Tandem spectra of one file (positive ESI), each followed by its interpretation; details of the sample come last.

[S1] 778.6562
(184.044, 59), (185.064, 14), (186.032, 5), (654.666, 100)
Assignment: Tentatively the lipid PC O-36:0 (C44H90NO7P, [M+H]+). What was isolated is the M+2 isotope of that ion. Observed at 64.1 min.

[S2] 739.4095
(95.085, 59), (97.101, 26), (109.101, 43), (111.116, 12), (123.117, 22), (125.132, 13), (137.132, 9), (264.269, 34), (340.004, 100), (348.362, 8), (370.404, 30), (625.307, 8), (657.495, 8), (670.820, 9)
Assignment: Small ions: 137.132 C10H17+, 125.132 C9H17+, 123.117 C9H15+, 111.116 C8H15+, 109.101 C8H13+, 97.101 C7H13+, 95.085 C7H11+. No confident formula. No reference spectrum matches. Observed at 64.1 min.

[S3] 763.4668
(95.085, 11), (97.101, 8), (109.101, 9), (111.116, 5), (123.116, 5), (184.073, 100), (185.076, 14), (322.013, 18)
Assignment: Small ions: 123.116 C9H15+, 111.116 C8H15+, 109.101 C8H13+, 97.101 C7H13+, 95.085 C7H11+. No confident formula. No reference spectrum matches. Observed at 64.2 min.

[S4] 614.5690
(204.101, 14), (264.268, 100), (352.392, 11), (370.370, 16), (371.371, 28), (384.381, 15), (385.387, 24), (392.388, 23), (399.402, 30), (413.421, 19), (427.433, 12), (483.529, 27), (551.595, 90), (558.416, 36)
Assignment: Ion formula probably C37H76NO5+. A better scan would help confirm this. Observed at 64.3 min.

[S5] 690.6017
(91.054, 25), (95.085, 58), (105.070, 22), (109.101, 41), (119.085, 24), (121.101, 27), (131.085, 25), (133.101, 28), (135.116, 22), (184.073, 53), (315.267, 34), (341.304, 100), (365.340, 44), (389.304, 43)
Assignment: Small ions: 135.116 C10H15+, 133.101 C10H13+, 131.085 C10H11+, 121.101 C9H13+, 119.085 C9H11+, 109.101 C8H13+, 105.070 C8H9+, 95.085 C7H11+, 91.054 C7H7+. Commonly read as 91.054 (benzyl or tropylium), though other structures fit. No confident formula. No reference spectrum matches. Observed at 64.4 min.

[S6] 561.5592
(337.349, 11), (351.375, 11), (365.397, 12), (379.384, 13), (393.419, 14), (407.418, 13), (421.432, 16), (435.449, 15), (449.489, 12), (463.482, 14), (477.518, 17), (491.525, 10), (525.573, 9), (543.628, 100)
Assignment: Ion formula probably C38H73O2+. A better scan would help confirm this. Some main peaks are unassigned, so the spectrum may be mixed. Observed at 64.4 min.

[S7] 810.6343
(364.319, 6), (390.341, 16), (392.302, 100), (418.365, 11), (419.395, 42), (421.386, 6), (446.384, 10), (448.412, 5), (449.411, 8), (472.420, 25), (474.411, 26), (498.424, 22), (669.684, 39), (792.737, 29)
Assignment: Tentatively the lipid PE 42:2 (C47H90NO8P, [M+H-H2O]+). Observed at 64.5 min.

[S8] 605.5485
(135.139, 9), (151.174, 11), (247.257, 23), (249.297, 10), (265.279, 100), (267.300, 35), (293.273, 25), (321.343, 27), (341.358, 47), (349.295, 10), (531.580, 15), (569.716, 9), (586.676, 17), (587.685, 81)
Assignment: Ion formula probably C39H73O4+. Observed at 64.5 min.

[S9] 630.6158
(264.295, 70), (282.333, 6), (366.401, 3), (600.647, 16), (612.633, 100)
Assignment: Composition C42H80NO2+; not identified further. A better scan would help confirm this. Some main peaks are unassigned, so the spectrum may be mixed. Observed at 64.7 min.

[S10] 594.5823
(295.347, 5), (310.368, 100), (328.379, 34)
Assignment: Composition C38H76NO3+; not identified further. A better scan would help confirm this. Some main peaks are unassigned, so the spectrum may be mixed. Observed at 64.7 min.

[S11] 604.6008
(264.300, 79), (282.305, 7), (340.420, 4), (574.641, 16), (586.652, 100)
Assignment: Composition C40H78NO2+; not identified further. A better scan would help confirm this. Some main peaks are unassigned, so the spectrum may be mixed. Observed at 64.9 min.

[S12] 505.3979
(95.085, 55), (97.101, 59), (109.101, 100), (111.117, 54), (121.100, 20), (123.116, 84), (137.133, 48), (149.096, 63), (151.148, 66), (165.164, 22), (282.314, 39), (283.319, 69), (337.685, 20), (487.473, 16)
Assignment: Small ions: 151.148 C11H19+, 149.096 C10H13O+, 137.133 C10H17+, 123.116 C9H15+, 121.100 C9H13+, 111.117 C8H15+, 109.101 C8H13+, 97.101 C7H13+, 95.085 C7H11+. No confident formula. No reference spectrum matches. Observed at 64.9 min.

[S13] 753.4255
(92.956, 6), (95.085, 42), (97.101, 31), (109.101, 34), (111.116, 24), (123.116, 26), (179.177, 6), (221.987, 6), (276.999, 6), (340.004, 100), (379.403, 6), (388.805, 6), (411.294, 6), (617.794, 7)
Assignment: Small ions: 123.116 C9H15+, 111.116 C8H15+, 109.101 C8H13+, 97.101 C7H13+, 95.085 C7H11+. No confident formula. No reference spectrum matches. Observed at 65.0 min.

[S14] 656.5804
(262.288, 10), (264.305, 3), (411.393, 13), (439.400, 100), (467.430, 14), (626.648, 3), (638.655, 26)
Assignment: Composition C39H78NO6+; not identified further. Likely class: Glycerolipids. A better scan would help confirm this. Observed at 65.3 min.

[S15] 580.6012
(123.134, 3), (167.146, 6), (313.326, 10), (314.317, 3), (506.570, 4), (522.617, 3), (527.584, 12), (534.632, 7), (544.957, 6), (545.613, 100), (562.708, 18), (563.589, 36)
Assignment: Ion formula probably C38H78NO2+. A better scan would help confirm this. Some main peaks are unassigned, so the spectrum may be mixed. Observed at 65.4 min.

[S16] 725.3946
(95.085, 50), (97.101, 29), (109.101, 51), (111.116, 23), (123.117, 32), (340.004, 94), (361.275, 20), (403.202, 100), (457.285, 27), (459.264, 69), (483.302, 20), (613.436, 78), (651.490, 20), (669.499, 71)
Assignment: Small ions: 123.117 C9H15+, 111.116 C8H15+, 109.101 C8H13+, 97.101 C7H13+, 95.085 C7H11+. No confident formula. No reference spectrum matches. Observed at 65.4 min.

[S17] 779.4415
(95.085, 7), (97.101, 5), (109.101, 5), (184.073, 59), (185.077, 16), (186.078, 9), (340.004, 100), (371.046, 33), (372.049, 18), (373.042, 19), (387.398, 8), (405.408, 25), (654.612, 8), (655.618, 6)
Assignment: Small ions: 109.101 C8H13+, 97.101 C7H13+, 95.085 C7H11+. No confident formula. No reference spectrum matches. Observed at 65.5 min.

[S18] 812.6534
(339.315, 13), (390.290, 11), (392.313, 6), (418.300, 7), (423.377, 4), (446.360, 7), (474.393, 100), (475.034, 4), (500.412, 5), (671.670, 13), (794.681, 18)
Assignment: Ion formula probably C47H91NO7P+. Observed at 65.7 min.
Assigned peaks: 671.670 C46H87O2+ | 474.393 C30H52NO3+ | 446.360 C28H48NO3+

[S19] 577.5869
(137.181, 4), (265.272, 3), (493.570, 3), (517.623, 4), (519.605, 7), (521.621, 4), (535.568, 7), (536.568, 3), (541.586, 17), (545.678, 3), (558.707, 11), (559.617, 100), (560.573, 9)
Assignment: Ion formula probably C39H77O2+. A better scan would help confirm this. Observed at 65.7 min.

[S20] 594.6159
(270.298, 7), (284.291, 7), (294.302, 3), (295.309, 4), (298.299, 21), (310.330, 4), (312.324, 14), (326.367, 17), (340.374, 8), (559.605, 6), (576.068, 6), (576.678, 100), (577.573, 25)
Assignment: Composition C39H80NO2+; not identified further. A better scan would help confirm this. Observed at 65.8 min.

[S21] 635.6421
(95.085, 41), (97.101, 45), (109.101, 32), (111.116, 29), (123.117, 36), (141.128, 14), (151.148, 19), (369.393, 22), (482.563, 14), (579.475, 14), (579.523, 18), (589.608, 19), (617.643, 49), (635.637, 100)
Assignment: Composition C41H83N2O2+; not identified further. This ion alone may not settle the call. Observed at 65.8 min.

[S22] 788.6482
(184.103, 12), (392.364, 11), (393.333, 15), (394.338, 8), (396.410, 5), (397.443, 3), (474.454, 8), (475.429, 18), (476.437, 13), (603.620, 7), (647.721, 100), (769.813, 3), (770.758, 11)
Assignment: Composition C45H91NO7P+; not identified further. A better scan would help confirm this. Some main peaks are unassigned, so the spectrum may be mixed. Observed at 65.8 min.

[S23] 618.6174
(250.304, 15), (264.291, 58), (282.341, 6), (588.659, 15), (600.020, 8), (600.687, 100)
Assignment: Ion formula probably C41H80NO2+. A better scan would help confirm this. Some main peaks are unassigned, so the spectrum may be mixed. Observed at 65.8 min.

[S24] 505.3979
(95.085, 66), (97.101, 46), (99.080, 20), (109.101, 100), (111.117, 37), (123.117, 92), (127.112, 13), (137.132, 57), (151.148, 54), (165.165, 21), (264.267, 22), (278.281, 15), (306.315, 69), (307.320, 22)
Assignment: Candidate ion formulas, none certain: C30H53N2O4+ (62% of fragment height). Top candidate: [M+H]+ of C30H52N2O4. Under C30H53N2O4+: main product ions: 306.315 C21H40N+, 151.148 C11H19+, 137.132 C10H17+, 123.117 C9H15+, 111.117 C8H15+, 109.101 C8H13+, 99.080 C6H11O+, 97.101 C7H13+, 95.085 C7H11+. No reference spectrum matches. Observed at 65.9 min.

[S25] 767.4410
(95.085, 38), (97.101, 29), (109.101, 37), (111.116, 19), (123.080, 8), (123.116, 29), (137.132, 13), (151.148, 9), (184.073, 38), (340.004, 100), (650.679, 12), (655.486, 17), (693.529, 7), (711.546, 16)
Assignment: Small ions: 151.148 C11H19+, 137.132 C10H17+, 123.116 C9H15+, 123.080 C8H11O+, 111.116 C8H15+, 109.101 C8H13+, 97.101 C7H13+, 95.085 C7H11+. No confident formula. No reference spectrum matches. Observed at 66.0 min.

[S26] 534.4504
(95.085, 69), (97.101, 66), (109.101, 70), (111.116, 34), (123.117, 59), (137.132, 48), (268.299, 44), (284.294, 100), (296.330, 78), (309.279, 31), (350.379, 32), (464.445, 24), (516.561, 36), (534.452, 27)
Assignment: Candidate ion formulas, none certain: C33H60NO4+ (77% of fragment height). Under C33H60NO4+: fragment formulas: 464.445 C30H58NO2+, 309.279 C20H37O2+, 296.330 C20H42N+, 284.294 C18H38NO+, 268.299 C18H38N+, 137.132 C10H17+, 123.117 C9H15+, 111.116 C8H15+, 109.101 C8H13+, 97.101 C7H13+, 95.085 C7H11+. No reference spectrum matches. Observed at 66.0 min.

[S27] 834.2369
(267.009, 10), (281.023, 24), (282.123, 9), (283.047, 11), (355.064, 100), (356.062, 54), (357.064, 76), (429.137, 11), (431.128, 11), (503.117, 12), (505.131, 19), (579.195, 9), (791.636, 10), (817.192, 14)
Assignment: Likely siloxane background ion. A better scan would help confirm this. Observed at 66.1 min.

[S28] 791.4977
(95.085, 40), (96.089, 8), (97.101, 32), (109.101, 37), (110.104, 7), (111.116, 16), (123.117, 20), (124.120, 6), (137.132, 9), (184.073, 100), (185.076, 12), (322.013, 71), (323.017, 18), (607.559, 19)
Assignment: Small ions: 137.132 C10H17+, 123.117 C9H15+, 111.116 C8H15+, 109.101 C8H13+, 97.101 C7H13+, 95.085 C7H11+. No confident formula. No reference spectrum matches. Observed at 66.1 min.

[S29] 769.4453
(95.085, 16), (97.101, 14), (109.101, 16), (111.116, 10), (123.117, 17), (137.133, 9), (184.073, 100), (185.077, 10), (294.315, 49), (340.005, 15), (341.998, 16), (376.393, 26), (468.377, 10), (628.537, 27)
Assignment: Small ions: 137.133 C10H17+, 123.117 C9H15+, 109.101 C8H13+, 97.101 C7H13+, 95.085 C7H11+. No confident formula. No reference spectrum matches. Observed at 66.2 min.

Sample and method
Source: Homo sapiens
Mass spectrometer: LTQ Orbitrap Velos
Preparation in this study: MPLEx chloroform/methanol extraction, lipid (organic) phase analysed by LC-MS/MS on LTQ Orbitrap Velos, HSS T3 column, positive mode.
Method: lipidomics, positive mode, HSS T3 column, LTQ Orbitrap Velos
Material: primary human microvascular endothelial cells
Time: 0 h
Extract: MPLEx chloroform phase (lipids)
Treatment: icMERS-CoV infection
Dataset: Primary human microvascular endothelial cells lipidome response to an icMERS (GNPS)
